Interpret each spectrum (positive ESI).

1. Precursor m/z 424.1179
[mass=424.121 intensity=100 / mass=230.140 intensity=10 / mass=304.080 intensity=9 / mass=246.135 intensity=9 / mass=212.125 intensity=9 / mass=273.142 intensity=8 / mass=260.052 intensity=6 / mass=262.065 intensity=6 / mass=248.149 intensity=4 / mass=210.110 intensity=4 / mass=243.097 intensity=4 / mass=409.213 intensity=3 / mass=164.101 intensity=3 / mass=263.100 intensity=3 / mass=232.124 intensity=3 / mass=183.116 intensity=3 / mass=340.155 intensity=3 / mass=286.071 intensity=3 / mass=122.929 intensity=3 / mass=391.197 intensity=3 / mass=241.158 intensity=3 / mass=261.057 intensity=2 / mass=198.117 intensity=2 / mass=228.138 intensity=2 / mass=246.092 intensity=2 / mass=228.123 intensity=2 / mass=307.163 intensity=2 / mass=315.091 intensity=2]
Neutral losses: C6H10O5 to 262.065. Tentative formulas, best first: C18H22N3O7S+ (84% of fragment height). Retention 81 s.

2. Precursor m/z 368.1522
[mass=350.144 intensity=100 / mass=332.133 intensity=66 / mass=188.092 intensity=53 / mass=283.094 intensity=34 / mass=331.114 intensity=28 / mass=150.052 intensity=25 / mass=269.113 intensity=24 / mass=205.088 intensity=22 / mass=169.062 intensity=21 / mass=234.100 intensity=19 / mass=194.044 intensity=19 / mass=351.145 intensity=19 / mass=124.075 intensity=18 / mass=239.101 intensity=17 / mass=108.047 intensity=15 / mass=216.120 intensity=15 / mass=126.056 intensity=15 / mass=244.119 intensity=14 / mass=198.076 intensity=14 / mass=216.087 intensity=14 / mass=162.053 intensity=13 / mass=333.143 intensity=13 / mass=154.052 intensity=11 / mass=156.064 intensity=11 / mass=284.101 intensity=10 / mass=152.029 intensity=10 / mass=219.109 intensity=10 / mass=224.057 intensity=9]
Neutral losses: H2O to 350.144, 2 H2O to 332.133. Retention 158 s.

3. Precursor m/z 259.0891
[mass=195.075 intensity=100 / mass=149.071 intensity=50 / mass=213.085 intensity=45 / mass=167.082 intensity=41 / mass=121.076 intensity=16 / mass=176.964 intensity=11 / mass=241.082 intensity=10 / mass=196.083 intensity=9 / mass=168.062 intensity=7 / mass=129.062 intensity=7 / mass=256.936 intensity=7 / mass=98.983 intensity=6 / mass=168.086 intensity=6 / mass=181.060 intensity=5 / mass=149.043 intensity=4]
C10H15N2O6+; most likely C10H14N2O6 as [M+H]+. No structure assigned. Retention 246 s.
Annotated peaks: m/z 241.082 C10H13N2O5+ (loss of H2O); m/z 213.085 C9H13N2O4+ (loss of CH2O2); m/z 195.075 C9H11N2O3+ (loss of CH2O2 + H2O); m/z 181.060 C8H9N2O3+ (loss of C2H6O3); m/z 167.082 C8H11N2O2+ (loss of C2H4O4); m/z 149.071 C8H9N2O+; m/z 149.043 C5H9O5+; m/z 121.076 C7H9N2+

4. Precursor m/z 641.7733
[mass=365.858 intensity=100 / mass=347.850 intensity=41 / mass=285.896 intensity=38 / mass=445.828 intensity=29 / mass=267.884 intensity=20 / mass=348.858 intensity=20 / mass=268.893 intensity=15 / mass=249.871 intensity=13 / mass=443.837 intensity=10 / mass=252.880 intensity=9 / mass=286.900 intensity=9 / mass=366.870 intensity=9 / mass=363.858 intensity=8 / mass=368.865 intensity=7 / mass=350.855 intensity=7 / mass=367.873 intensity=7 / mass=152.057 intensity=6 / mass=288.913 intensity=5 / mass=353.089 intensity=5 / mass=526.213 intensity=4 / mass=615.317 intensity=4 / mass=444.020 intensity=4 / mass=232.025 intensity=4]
Likely inorganic or metal-containing ion. Retention 248 s.

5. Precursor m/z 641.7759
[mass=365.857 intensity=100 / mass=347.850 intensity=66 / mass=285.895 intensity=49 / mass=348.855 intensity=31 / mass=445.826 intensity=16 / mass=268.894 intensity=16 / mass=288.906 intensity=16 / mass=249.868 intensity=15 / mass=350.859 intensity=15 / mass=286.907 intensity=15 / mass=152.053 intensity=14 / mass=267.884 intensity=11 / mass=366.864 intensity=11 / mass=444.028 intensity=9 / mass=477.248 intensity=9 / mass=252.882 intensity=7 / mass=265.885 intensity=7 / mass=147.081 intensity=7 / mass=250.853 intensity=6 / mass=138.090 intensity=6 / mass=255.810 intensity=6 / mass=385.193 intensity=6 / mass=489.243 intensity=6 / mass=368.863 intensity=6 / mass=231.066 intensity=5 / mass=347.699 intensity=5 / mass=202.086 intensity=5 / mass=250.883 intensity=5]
Likely inorganic or metal-containing ion. A better scan would help confirm this. Retention 275 s.

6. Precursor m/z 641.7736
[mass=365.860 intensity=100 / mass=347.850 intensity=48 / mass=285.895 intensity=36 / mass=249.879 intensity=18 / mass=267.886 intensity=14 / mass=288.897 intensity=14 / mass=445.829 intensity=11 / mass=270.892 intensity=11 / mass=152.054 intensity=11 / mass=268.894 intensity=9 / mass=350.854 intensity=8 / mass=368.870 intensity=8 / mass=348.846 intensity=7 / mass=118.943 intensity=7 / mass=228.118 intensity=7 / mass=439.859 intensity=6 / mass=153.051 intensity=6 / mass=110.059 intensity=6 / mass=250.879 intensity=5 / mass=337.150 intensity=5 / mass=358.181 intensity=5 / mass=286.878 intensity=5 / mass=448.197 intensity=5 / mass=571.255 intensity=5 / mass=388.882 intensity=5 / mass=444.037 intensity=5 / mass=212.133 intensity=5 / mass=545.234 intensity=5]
Likely inorganic or metal-containing ion. A better scan would help confirm this. Retention 282 s.

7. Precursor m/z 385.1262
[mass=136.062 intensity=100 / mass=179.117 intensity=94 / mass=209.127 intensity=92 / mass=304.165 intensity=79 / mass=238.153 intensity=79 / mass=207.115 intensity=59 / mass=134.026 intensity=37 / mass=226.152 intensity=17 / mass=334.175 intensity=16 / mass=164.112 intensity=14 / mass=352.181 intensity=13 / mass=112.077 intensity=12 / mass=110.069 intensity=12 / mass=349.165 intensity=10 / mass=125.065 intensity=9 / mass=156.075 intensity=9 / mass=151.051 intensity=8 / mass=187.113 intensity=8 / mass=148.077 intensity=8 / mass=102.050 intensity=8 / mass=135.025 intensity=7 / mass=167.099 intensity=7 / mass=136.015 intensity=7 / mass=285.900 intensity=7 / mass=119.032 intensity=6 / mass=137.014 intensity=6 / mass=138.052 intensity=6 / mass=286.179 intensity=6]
Likely S-adenosylhomocysteine, Nc1ncnc2c1ncn2C1OC(CSCCC(N)C(=O)O)C(O)C1O (C14H20N6O5S, [M+H]+). Retention 291 s.
Possible structures for C14H20N6O5S [M+H]+ (probability): S-adenosylhomocysteine, Nc1ncnc2c1ncn2C1OC(CSCCC(N)C(=O)O)C(O)C1O 70%; none of these 30%
Annotated peaks: m/z 238.153 C12H20N3O2+; m/z 179.117 C10H15N2O+; m/z 151.051 C7H7N2O2+; m/z 148.077 C9H10NO+; m/z 136.062 C5H6N5+ protonated adenine; m/z 135.025 C8H7S+; m/z 112.077 C6H10NO+

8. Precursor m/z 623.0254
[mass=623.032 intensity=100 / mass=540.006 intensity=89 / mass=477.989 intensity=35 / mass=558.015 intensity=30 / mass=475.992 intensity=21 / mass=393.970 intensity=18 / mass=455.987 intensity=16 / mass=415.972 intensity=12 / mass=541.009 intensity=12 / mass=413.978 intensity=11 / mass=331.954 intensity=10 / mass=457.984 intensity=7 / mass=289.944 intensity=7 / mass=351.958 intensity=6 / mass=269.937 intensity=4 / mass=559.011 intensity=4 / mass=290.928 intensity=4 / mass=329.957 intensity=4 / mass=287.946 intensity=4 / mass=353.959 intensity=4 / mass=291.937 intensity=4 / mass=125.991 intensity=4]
Likely inorganic or metal-containing ion. Retention 381 s.

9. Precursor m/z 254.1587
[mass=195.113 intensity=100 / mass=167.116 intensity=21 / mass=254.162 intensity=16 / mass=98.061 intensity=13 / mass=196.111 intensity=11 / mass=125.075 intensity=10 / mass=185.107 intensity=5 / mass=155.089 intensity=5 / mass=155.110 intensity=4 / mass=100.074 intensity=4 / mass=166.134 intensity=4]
Tentatively Verpacamide A, NC(N)=NCCCC1NC(=O)C2CCCN2C1=O or a related isomer (C11H19N5O2, [M+H]+). Class: Carboxylic acids and derivatives. Retention 413 s.
Possible structures for C11H19N5O2 [M+H]+ (probability): Verpacamide A, NC(N)=NCCCC1NC(=O)C2CCCN2C1=O 44%; none of these 56%
Annotated peaks: m/z 254.162 C11H20N5O2+ precursor; m/z 195.113 C10H15N2O2+ (loss of CH5N3); m/z 166.134 C9H16N3+ (loss of C2H4N2O2); m/z 98.061 C5H8NO+

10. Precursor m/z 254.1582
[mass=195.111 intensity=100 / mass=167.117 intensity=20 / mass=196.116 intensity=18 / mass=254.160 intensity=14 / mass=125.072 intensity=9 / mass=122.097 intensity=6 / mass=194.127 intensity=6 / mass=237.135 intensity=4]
C11H20N5O2+; most likely C11H19N5O2 as [M+H]+. No structure assigned. A better scan would help confirm this. Retention 416 s.
Possible structures for C11H19N5O2 [M+H]+ (probability): Verpacamide A, NC(N)=NCCCC1NC(=O)C2CCCN2C1=O 49%; none of these 51%
Annotated peaks: m/z 254.160 C11H20N5O2+ precursor; m/z 237.135 C11H17N4O2+ (loss of NH3); m/z 194.127 C10H16N3O+ (loss of CH4N2O); m/z 167.117 C9H15N2O+ (loss of C2H5N3O); m/z 125.072 C6H9N2O+; m/z 122.097 C8H12N+

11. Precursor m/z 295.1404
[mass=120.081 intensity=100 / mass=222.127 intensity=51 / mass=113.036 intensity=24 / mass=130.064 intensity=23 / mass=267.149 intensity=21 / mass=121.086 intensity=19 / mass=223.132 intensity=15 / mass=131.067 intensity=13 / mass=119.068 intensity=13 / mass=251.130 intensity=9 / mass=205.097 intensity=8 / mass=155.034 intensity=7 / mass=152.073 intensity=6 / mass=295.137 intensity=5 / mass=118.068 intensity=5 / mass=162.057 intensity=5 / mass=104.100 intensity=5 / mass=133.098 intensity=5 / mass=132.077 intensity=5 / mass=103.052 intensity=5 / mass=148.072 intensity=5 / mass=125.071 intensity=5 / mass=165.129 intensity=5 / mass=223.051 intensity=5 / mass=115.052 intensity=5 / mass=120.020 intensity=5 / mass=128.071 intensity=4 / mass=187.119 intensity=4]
Fragments with one fitting formula: 119.068 C5H11O3+. Tentative formulas, best first: C13H19N4O4+ (80% of fragment height). Retention 586 s.

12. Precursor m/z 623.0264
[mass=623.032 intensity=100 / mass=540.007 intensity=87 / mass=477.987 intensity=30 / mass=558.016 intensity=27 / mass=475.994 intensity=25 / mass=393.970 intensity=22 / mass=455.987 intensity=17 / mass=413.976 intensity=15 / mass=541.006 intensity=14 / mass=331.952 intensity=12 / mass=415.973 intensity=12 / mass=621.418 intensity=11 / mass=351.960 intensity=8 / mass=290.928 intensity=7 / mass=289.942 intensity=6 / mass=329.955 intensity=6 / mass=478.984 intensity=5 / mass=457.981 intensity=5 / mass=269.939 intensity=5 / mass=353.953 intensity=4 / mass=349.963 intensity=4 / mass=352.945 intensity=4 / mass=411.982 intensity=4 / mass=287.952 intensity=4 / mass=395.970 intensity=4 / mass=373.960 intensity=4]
Likely inorganic or metal-containing ion. Retention 634 s.

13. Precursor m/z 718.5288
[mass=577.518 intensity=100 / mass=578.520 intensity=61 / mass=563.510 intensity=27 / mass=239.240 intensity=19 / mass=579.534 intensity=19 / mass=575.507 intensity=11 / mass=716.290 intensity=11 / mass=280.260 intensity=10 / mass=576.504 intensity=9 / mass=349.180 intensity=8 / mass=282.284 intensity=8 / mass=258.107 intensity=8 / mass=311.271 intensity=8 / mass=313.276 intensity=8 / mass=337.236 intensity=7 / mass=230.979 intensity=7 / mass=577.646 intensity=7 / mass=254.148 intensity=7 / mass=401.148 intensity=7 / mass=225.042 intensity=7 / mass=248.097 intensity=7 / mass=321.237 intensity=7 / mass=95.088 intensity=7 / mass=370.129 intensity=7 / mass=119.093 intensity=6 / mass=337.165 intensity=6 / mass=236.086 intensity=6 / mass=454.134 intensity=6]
Tentative formulas, best first: C42H72NO8+ (78% of fragment height). Retention 654 s.

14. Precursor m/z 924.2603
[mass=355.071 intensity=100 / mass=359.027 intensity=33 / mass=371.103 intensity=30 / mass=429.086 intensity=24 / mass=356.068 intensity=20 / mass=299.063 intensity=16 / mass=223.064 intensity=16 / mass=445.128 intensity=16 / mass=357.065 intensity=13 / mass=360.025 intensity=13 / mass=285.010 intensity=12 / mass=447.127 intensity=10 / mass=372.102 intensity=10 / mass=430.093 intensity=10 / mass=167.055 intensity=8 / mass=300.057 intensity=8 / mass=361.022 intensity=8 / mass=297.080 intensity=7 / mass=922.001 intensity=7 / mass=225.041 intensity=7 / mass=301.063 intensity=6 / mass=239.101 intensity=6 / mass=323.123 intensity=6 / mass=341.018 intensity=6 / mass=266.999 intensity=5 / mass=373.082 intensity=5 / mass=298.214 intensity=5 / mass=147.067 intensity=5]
Likely siloxane background ion. Retention 678 s.

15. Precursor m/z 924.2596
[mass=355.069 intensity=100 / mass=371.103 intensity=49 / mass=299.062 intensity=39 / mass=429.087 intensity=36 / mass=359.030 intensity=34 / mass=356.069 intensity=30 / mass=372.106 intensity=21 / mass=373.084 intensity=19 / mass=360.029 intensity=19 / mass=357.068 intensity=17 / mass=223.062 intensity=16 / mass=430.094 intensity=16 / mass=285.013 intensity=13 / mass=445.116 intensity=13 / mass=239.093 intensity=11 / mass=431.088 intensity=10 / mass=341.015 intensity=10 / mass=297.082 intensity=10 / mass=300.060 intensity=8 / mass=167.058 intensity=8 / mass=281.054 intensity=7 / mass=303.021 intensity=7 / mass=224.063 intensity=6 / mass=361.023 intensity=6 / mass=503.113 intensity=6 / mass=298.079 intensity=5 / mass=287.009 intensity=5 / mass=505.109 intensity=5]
Likely siloxane background ion. Retention 683 s.

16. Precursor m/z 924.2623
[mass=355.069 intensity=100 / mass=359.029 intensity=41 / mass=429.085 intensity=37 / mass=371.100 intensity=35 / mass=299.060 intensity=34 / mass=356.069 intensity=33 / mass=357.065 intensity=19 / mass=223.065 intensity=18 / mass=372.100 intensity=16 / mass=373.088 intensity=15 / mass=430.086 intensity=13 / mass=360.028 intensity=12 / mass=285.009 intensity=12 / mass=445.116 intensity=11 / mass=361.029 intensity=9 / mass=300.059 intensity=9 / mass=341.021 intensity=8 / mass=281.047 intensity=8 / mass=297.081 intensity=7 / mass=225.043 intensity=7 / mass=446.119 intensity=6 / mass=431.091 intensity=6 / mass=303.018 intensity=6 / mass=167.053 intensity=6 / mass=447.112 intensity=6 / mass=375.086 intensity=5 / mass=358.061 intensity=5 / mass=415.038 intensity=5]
Likely siloxane background ion. Retention 686 s.

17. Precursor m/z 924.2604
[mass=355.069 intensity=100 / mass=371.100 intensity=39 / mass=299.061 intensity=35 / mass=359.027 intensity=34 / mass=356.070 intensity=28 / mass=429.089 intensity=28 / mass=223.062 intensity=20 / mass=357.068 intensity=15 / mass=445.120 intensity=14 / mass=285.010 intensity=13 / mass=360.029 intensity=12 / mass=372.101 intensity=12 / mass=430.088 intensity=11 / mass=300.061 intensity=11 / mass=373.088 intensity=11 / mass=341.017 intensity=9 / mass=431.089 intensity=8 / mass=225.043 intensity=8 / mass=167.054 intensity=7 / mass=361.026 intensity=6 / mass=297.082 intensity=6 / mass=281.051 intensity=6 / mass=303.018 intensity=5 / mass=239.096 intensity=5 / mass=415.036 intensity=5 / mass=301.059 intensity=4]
Likely siloxane background ion. Retention 694 s.

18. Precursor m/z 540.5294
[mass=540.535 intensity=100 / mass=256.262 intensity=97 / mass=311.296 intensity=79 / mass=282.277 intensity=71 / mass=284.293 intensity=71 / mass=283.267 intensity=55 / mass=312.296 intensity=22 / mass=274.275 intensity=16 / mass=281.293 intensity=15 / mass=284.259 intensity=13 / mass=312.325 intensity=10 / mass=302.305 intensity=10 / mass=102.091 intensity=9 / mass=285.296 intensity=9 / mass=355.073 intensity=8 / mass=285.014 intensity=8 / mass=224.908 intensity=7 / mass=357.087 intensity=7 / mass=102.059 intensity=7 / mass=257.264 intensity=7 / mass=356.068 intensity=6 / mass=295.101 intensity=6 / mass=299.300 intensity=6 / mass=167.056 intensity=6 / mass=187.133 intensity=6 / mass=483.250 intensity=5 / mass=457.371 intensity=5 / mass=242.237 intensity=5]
Ion formula probably C34H70NO3+. A better scan would help confirm this. Retention 696 s.
Annotated peaks: m/z 540.535 C34H70NO3+ precursor; m/z 312.325 C20H42NO+; m/z 311.296 C20H39O2+; m/z 302.305 C18H40NO2+; m/z 284.293 C18H38NO+; m/z 284.259 C17H34NO2+; m/z 282.277 C18H36NO+; m/z 274.275 C16H36NO2+; m/z 256.262 C16H34NO+; m/z 187.133 C10H19O3+; m/z 102.091 C5H12NO+

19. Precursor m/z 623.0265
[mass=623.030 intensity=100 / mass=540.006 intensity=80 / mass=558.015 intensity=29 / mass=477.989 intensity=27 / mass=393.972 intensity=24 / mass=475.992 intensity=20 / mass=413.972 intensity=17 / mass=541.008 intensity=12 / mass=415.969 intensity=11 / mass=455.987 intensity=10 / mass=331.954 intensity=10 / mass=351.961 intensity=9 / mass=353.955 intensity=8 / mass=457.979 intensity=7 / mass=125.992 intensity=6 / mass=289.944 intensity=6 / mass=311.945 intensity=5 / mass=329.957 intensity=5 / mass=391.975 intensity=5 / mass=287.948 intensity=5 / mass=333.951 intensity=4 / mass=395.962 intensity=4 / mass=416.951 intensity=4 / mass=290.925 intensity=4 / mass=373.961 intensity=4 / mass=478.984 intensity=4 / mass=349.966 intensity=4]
Likely inorganic or metal-containing ion. Retention 730 s.

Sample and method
Source given for the study: Colostethus panamansis
Instrument: maXis
Extract: ethyl acetate
Setting: ventral skin
Medium: R2A broth
Study: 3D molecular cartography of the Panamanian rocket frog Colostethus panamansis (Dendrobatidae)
